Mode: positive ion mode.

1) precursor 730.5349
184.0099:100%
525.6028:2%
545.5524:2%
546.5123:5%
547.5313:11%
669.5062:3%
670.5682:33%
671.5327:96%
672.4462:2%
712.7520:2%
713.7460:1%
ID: Ion formula probably C40H77NO8P+. This scan alone may not settle the call. Elutes at 3052 s.

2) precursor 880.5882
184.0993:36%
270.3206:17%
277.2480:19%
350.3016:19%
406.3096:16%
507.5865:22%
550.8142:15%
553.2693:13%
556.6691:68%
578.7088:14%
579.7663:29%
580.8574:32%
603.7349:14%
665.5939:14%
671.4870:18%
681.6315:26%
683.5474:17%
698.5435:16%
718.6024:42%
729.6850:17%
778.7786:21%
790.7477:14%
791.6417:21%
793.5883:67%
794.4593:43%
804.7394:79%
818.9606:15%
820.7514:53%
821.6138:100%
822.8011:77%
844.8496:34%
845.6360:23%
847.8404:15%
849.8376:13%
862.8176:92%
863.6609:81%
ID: Ion formula probably C45H87NO13P+. This scan alone may not settle the call. Some main peaks are unassigned, so the spectrum may be mixed. Elutes at 3018 s.

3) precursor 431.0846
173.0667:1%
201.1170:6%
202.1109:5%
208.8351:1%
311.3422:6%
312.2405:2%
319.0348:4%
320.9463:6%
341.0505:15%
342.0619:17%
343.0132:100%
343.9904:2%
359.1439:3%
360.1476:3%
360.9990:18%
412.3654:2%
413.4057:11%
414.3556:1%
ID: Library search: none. Formula candidates: C15H19N4O9S+ (score 0.11, explains 54%). Elutes at 3039 s.

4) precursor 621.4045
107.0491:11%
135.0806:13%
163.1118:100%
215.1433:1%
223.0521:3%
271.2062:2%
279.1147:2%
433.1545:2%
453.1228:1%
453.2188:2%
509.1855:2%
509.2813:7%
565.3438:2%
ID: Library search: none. Formula candidates: C39H58O4P+ (score 0.31, explains 88%). Small ions: 163.1118 C11H15O+, 135.0806 C9H11O+, 107.0491 C7H7O+. Elutes at 3029 s.

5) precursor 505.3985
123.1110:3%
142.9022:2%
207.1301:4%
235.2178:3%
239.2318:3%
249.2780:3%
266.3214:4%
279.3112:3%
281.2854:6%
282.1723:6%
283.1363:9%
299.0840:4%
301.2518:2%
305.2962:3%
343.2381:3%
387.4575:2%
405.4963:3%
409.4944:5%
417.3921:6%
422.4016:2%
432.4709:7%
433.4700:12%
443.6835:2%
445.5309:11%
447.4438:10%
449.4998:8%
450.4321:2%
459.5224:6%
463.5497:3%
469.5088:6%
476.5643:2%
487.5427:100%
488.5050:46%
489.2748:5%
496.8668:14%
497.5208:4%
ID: Reads as siloxane background ion. This scan alone may not settle the call. Confidence 0.93. Elutes at 3058 s.

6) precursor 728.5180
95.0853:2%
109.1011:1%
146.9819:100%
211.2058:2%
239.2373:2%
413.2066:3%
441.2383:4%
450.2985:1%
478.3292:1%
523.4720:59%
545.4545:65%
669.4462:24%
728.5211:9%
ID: Ion C38H76NNaO8P+, likely [M+Na]+ of C38H76NO8P; structure open. Likely class: Glycerophospholipids. Confidence 0.90. Elutes at 3056 s.
Annotated peaks: 146.9819 C2H5NaO4P+ | 441.2383 C21H39NaO6P+ | 669.4462 C35H67NaO8P+ (C3H9N lost) | 728.5211 C38H76NNaO8P+ (precursor)

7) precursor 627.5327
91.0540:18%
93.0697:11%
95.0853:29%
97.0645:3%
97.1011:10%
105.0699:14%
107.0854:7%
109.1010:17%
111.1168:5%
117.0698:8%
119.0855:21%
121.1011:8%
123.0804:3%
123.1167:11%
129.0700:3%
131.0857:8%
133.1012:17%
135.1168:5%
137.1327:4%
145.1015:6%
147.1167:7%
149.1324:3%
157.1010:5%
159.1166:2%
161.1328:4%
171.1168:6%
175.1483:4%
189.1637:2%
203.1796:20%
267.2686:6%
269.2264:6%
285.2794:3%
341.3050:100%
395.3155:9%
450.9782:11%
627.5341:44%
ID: Ion formula probably C41H71O4+. Elutes at 3065 s.
Annotated peaks: 91.0540 C7H7+ | 93.0697 C7H9+ | 95.0853 C7H11+ | 97.1011 C7H13+ | 105.0699 C8H9+ | 107.0854 C8H11+ | 109.1010 C8H13+ | 111.1168 C8H15+ | 117.0698 C9H9+ | 119.0855 C9H11+ | 121.1011 C9H13+ | 123.1167 C9H15+ | 131.0857 C10H11+ | 133.1012 C10H13+ | 135.1168 C10H15+ | 137.1327 C10H17+ | 145.1015 C11H13+ | 147.1167 C11H15+ | 157.1010 C12H13+ | 161.1328 C12H17+ | 171.1168 C13H15+ | 175.1483 C13H19+ | 203.1796 C15H23+ | 267.2686 C18H35O+ | 269.2264 C20H29+ | 341.3050 C21H41O3+ | 395.3155 C24H43O4+ | 627.5341 C41H71O4+ (precursor)

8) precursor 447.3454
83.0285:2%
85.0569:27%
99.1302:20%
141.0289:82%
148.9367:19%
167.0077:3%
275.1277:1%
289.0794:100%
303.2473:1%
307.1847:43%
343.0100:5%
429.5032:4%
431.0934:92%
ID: Ion formula probably C28H47O4+. This scan alone may not settle the call. Some main peaks are unassigned, so the spectrum may be mixed. Elutes at 3041 s.

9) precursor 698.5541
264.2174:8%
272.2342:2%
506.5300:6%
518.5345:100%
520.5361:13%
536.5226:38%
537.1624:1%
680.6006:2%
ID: Reads as inorganic or metal-containing ion. Confidence 0.80. Elutes at 3053 s.

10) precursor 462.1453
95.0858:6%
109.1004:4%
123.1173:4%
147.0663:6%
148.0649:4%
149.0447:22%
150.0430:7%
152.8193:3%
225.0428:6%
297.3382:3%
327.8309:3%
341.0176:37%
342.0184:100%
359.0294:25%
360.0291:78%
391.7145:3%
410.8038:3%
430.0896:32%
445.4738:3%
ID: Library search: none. No confident formula. Small ions: 149.0447 C5H9O5+, 95.0858 C7H11+. Elutes at 3023 s.

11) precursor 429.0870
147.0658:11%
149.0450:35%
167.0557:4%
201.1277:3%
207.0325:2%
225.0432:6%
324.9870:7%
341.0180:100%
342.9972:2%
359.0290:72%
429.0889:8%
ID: Reads as siloxane background ion. Confidence 0.95. Elutes at 3025 s.

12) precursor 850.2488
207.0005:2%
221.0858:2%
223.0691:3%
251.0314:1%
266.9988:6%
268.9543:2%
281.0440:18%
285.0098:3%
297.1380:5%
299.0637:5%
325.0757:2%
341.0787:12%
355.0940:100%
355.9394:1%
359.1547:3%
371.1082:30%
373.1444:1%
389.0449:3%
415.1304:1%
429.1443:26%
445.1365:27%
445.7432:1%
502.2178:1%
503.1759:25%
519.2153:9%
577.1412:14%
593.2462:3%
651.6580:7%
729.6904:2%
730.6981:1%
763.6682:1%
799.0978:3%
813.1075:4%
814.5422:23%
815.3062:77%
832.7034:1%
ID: Reads as siloxane background ion. This scan alone may not settle the call. Confidence 0.93. Elutes at 3059 s.

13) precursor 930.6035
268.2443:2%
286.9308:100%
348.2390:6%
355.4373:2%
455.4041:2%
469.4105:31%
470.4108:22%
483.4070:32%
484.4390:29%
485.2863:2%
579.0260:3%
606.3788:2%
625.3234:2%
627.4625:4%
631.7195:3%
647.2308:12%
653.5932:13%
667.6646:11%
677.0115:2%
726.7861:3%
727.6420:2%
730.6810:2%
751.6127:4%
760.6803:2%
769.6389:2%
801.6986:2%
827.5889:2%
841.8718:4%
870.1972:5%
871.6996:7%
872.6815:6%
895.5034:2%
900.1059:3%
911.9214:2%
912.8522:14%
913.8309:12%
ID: Ion formula probably C49H89NO13P+. Confidence 0.56. Elutes at 3041 s.
Annotated peaks: 286.9308 C4H2NO12P+• | 348.2390 C17H34NO6+ | 667.6646 C46H85NO+•

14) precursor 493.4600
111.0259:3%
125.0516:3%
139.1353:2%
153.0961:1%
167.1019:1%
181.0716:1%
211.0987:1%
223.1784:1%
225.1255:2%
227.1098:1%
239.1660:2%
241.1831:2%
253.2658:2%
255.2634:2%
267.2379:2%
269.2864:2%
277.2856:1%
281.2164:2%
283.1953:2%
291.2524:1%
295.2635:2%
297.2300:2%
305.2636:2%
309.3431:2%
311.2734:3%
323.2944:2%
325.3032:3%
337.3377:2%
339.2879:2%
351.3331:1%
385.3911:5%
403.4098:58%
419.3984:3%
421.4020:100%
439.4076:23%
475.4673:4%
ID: Ion formula probably C32H61O3+. This ion alone may not settle the call. Elutes at 3047 s.

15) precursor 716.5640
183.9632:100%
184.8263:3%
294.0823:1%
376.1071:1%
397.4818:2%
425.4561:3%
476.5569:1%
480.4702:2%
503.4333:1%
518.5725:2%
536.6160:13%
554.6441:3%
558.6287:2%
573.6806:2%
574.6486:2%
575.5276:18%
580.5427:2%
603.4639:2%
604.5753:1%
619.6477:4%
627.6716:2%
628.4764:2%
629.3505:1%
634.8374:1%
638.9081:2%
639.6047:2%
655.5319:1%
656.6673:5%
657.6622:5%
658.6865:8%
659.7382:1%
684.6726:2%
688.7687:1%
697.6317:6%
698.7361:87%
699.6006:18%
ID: Ion formula probably C40H78NO9+. This scan alone may not settle the call. Elutes at 3061 s.

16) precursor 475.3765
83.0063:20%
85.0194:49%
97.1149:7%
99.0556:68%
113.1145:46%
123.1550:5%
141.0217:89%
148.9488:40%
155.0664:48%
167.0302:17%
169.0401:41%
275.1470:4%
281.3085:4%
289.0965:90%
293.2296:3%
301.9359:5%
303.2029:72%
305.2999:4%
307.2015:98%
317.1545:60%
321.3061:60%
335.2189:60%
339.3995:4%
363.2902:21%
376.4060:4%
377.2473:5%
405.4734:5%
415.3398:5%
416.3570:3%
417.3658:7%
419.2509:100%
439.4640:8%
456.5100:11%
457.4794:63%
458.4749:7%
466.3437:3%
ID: Ion formula probably C30H51O4+. This scan alone may not settle the call. Some main peaks are unassigned, so the spectrum may be mixed. Elutes at 3038 s.

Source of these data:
Species: Homo sapiens
MS platform: LTQ Orbitrap Velos
Treatment: MERS-CoV delta4b mutant infection
Time: 18 hours
Method: lipidomics, positive mode
Material: Calu-3 2B4 cells
Project: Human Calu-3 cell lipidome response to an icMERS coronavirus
